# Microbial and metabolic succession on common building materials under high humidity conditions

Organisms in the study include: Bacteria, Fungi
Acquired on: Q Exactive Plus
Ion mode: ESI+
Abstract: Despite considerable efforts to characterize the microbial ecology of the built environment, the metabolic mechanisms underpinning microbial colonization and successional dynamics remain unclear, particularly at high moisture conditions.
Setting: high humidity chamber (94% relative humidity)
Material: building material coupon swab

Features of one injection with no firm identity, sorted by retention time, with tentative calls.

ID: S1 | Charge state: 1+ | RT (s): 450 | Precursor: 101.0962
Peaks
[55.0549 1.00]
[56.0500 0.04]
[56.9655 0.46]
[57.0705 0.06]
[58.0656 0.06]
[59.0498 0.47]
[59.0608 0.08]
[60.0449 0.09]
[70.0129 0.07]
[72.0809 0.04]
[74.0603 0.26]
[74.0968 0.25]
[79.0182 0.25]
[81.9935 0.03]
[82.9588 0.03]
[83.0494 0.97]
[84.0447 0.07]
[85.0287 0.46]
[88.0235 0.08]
Best ion formula, uncertain: C6H13O+. A better scan would help confirm this.

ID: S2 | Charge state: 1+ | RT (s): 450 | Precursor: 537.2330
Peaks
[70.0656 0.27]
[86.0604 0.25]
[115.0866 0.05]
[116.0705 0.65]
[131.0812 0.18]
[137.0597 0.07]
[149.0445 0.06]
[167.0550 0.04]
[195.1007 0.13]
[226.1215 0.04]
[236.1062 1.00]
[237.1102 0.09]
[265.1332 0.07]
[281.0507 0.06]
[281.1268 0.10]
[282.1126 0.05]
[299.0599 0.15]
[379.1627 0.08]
Best ion formula, uncertain: C23H38NO13+. The selected precursor is its M+1 isotope peak.

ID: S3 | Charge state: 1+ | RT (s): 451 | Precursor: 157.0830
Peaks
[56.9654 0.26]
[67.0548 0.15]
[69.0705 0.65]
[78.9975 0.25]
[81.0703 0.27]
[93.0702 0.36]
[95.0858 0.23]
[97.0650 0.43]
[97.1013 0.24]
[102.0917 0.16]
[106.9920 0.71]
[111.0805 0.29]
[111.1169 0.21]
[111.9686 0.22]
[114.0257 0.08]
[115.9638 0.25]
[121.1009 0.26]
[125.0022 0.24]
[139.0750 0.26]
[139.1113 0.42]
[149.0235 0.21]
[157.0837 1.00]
Best ion formula, uncertain: C6H14NaO3+. A better scan would help confirm this. Much of the strong signal is not assigned to this ion.
